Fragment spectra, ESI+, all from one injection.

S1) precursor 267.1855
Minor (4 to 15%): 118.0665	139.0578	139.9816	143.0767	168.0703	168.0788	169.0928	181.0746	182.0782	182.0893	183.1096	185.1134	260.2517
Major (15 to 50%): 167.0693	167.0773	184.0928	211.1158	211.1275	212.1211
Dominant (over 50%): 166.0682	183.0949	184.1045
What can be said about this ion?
The ion is C18H23N2+. This scan alone may not settle the call. Much of the strong signal is not assigned to this ion. It comes off at 48 s. Collision energy 20.

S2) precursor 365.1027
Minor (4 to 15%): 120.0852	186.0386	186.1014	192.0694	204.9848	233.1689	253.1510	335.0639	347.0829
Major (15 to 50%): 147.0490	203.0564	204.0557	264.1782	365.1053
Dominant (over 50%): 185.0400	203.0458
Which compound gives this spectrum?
Ion formula probably C12H22NaO11+. Much of the strong signal is not assigned to this ion. It comes off at 18 s. Collision energy 20.

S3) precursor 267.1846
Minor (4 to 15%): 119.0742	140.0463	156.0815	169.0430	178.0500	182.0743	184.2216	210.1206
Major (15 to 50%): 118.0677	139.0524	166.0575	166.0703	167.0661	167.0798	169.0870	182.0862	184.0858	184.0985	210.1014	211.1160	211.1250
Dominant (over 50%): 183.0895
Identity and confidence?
Ion formula probably C18H23N2+. Much of the strong signal is not assigned to this ion. It comes off at 47 s. Collision energy 20.

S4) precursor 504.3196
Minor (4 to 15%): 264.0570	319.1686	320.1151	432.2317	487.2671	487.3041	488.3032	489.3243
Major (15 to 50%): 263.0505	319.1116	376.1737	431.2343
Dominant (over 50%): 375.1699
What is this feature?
Tentatively CC(C)(C)c1cc2c(c(C(C)(C)C)c1)OP(=O)(O)Oc1c(cc(C(C)(C)C)cc1C(C)(C)C)C2 (C29H43O4P, [M+NH4]+). Estimated probability 0.60. It comes off at 109 s. Collision energy 20.
Annotated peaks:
- 432.2317 = C24H35NO4P+ (C5H12 lost)
- 431.2343 = C25H36O4P+ (C4H11N lost)
- 375.1699 = C21H28O4P+ (C8H19N lost)
- 319.1116 = C17H20O4P+ (C12H27N lost)
Candidates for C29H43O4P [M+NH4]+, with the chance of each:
- 0.60 CC(C)(C)c1cc2c(c(C(C)(C)C)c1)OP(=O)(O)Oc1c(cc(C(C)(C)C)cc1C(C)(C)C)C2
- 0.40 other

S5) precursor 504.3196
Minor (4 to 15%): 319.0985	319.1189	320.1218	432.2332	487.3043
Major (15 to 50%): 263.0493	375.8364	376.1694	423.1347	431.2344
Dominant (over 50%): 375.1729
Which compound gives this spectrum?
Ion formula probably C29H47NO4P+. Estimated probability 0.55. It comes off at 109 s. Collision energy 20.
Annotated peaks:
- 431.2344 = C25H36O4P+ (C4H11N lost)
- 376.1694 = C20H27NO4P+ (C9H20 lost)
- 375.1729 = C21H28O4P+ (C8H19N lost)

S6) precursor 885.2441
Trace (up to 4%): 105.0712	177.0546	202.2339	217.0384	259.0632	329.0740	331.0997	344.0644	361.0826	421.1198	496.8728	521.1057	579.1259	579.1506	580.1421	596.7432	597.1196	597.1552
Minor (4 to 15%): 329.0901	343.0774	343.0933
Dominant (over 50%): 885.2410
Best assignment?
Likely COc1cc(C=CC(=O)OCC2OC(COC(C)=O)(OC3OC(COC(C)=O)C(OC(C)=O)C(O)C3OC(C)=O)C(OC(=O)C=Cc3ccc(O)c(OC)c3)C2O)ccc1O or a close isomer (C40H46O21, [M+Na]+). Likely class: Carboxylic acids and derivatives. Another ion of the same compound would help confirm this. Estimated probability 0.90. It comes off at 16 s. Collision energy 20.
Annotated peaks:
- 885.2410 = C40H46NaO21+ precursor
- 361.0826 = C23H14NaO3+
- 343.0933 = C20H16NaO4+
- 331.0997 = C12H20NaO9+
- 177.0546 = C10H9O3+

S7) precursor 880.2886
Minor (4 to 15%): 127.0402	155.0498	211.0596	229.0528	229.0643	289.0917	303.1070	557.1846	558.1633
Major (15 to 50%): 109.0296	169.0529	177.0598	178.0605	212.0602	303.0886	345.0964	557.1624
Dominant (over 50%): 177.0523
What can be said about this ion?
The ion is C40H50NO21+. It comes off at 24 s. Collision energy 20.

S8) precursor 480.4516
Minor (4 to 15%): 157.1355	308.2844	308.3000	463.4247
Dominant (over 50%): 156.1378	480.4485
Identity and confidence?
Candidate ion formulas, none certain: C29H58N3O2+ 0.65. If right, neutral C29H57N3O2, [M+H]+. Assuming C29H58N3O2+: peaks explained: 463.4247 C29H55N2O2+, 156.1378 C9H18NO+. It comes off at 131 s. Collision energy 20.

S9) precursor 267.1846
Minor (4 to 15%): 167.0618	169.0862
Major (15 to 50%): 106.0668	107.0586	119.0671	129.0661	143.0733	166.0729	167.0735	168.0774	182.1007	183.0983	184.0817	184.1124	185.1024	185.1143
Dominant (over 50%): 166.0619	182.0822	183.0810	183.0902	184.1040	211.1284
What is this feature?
C18H23N2+; most likely C18H22N2 as [M+H]+. No structure assigned. Much of the strong signal is not assigned to this ion. It comes off at 47 s. Collision energy 20.

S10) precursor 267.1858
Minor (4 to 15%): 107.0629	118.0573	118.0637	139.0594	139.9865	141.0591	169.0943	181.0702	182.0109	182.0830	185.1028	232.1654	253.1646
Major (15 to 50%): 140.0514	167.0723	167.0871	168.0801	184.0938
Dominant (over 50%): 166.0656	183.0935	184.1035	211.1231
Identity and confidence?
Ion formula probably C18H23N2+. It comes off at 49 s. Collision energy 20.

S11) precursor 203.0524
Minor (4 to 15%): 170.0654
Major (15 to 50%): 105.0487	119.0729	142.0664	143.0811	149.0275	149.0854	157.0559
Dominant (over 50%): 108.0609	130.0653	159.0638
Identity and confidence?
Mass differences fit CO2 to 159.0638. Low-mass fragments fit 130.0653 C9H8N+. It comes off at 16 s. Collision energy 20.

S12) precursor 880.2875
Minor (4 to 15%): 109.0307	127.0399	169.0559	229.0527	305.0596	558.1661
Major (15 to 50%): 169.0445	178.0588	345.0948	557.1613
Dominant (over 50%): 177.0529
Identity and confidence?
The ion is C40H50NO21+. It comes off at 22 s. Collision energy 20.

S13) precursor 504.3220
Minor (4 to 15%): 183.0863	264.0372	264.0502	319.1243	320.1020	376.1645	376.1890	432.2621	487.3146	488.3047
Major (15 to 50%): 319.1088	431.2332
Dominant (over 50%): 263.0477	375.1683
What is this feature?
C29H47NO4P+; most likely C29H43O4P as [M+NH4]+. No structure assigned. Another ion of the same compound would help confirm this. Estimated probability 0.75. It comes off at 108 s. Collision energy 20.
Annotated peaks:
- 431.2332 = C25H36O4P+ (C4H11N lost)
- 319.1088 = C17H20O4P+ (C12H27N lost)

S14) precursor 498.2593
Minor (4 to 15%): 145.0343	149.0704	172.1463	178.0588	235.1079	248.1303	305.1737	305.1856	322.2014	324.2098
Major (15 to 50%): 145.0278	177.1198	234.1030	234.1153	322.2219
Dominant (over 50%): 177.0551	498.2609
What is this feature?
[M+H]+ of C27H35N3O6; a weak lead is Di-feruloyl-spermidine, COc1cc(C=CC(=O)NCCCCNCCCNC(=O)C=Cc2ccc(O)c(OC)c2)ccc1O or something close to it. Estimated probability 0.67. It comes off at 22 s. Collision energy 20.
Annotated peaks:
- 498.2609 = C27H36N3O6+ precursor
- 322.2014 = C18H28NO4+ (C9H8N2O2 lost)
- 305.1856 = C17H25N2O3+ (C10H11NO3 lost)
- 305.1737 = C18H25O4+ (C9H11N3O2 lost)
- 248.1303 = C17H16N2+•
- 234.1153 = C16H14N2+•
- 234.1030 = C15H12N3+
- 177.0551 = C10H9O3+
- 149.0704 = C8H9N2O+
- 145.0278 = C9H5O2+
Candidates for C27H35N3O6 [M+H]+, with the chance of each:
- 0.45 Di-feruloyl-spermidine, COc1cc(C=CC(=O)NCCCCNCCCNC(=O)C=Cc2ccc(O)c(OC)c2)ccc1O
- 0.16 COc1cc(C=CC(=O)NCCCN(CCCCN)C(=O)C=Cc2ccc(O)c(OC)c2)ccc1O
- 0.08 COc1cc(C=CC(=O)NCCCCN(CCCN)C(=O)C=Cc2ccc(O)c(OC)c2)ccc1O
- 0.31 other

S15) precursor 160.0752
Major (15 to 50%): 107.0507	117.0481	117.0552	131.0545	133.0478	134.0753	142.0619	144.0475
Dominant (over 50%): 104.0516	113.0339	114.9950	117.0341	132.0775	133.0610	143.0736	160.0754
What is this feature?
Ion formula probably C10H10NO+. It comes off at 15 s. Collision energy 20.

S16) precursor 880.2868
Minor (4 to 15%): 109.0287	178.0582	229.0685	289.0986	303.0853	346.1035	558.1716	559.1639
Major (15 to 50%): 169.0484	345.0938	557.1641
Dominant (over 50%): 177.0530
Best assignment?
The ion is C40H50NO21+. It comes off at 17 s. Collision energy 20.

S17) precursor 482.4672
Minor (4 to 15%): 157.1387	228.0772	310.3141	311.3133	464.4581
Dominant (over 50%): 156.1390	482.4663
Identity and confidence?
Candidate ion formulas, none certain: C29H60N3O2+ 0.74. If right, neutral C29H59N3O2, [M+H]+. Assuming C29H60N3O2+: fragment formulas: 464.4581 C29H58N3O+, 156.1390 C9H18NO+. It comes off at 134 s. Collision energy 20.

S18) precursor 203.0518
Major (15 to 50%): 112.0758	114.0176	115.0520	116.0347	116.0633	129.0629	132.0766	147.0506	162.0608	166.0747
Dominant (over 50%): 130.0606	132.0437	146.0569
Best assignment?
No confident match or formula. It comes off at 18 s. Collision energy 20.

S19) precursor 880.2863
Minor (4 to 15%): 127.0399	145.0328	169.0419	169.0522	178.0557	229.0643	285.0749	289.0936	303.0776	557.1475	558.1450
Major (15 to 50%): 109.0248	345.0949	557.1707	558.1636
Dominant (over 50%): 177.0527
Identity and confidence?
The ion is C40H50NO21+. Likely class: Carboxylic acids and derivatives. Estimated probability 0.98. It comes off at 18 s. Collision energy 20.
Annotated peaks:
- 558.1450 = C23H28NO15+
- 557.1707 = C21H33O17+
- 557.1475 = C24H29O15+
- 345.0949 = C18H17O7+
- 289.0936 = C12H17O8+
- 285.0749 = C16H13O5+
- 229.0643 = C17H9O+
- 169.0522 = C11H7NO+•
- 127.0399 = C6H7O3+

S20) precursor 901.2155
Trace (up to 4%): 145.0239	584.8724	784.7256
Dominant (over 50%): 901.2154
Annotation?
The ion is C40H46KO21+. Another ion of the same compound would help confirm this. It comes off at 16 s. Collision energy 20.

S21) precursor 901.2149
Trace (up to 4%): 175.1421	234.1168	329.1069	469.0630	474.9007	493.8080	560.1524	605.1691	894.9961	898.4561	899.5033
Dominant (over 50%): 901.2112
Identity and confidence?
The ion is C40H46KO21+. Another ion of the same compound would help confirm this. It comes off at 18 s. Collision energy 20.

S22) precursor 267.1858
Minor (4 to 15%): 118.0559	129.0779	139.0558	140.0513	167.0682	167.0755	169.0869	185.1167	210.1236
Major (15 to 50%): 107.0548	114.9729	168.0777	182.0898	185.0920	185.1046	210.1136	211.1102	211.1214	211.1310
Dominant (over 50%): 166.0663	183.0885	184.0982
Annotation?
Ion formula probably C18H23N2+. Much of the strong signal is not assigned to this ion. It comes off at 49 s. Collision energy 20.

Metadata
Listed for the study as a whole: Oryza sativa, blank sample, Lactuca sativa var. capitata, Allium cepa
Mass spectrometer: Waters Xevo G2 Q-Tof
Run details: organism: Ananas comosus; tissue: pericarp
Project: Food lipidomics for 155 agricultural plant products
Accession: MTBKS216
